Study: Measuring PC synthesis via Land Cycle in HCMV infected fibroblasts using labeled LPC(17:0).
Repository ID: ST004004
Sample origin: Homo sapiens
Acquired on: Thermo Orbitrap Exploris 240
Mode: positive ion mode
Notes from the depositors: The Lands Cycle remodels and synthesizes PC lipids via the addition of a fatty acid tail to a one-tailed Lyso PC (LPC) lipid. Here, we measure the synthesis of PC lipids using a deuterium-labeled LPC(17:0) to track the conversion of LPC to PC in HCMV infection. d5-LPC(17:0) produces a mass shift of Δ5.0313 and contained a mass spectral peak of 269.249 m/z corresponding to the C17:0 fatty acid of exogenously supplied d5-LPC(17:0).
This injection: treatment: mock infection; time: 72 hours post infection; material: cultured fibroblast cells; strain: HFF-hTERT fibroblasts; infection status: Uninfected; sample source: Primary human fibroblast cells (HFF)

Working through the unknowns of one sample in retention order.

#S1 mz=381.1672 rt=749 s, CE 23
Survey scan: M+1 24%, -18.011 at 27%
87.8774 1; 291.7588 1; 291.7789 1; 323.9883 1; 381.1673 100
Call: Tentative composition C21H26NaO5+. Another ion of the same compound would help confirm this.

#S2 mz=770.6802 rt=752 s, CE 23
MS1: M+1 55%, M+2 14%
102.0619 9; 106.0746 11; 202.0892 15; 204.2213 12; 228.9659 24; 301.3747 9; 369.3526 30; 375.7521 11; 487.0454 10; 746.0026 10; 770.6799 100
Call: A weak lead: CE 26:6, C53H84O2, [M+NH4]+.

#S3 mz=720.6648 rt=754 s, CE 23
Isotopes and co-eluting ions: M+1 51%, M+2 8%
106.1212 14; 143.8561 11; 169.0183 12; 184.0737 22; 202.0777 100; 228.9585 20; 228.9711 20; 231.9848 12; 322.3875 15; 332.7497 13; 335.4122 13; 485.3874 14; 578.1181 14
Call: Tentative composition C49H86NO2+. This scan alone may not settle the call. Much of the strong signal is not assigned to this ion.

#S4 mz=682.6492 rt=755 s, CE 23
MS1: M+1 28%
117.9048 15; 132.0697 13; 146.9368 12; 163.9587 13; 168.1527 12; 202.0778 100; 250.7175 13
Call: Tentative composition C46H84NO2+. This scan alone may not settle the call.

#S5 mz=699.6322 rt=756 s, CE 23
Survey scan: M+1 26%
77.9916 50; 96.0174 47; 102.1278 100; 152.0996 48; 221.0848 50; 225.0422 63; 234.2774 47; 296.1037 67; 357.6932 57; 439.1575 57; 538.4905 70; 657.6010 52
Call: Ion formula C42H84NO6+; adduct and structure open. The selected precursor is its M+1 isotope peak.

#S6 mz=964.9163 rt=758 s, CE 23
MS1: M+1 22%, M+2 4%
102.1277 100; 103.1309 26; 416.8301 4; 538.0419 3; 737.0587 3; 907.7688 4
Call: Tentative composition C61H120NO6+. The selected precursor is its M+2 isotope peak.

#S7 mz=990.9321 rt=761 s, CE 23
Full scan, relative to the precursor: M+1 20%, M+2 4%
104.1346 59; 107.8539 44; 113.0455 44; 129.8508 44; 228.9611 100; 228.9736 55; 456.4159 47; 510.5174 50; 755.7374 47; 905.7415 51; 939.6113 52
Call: Tentative composition C63H122NO6+. The selected precursor is its M+2 isotope peak.

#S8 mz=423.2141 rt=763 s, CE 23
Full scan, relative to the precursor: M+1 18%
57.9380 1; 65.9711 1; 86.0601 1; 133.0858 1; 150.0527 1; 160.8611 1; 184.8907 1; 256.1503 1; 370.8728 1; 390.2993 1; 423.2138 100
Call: Tentative composition C24H32NaO5+. Another ion of the same compound would help confirm this.
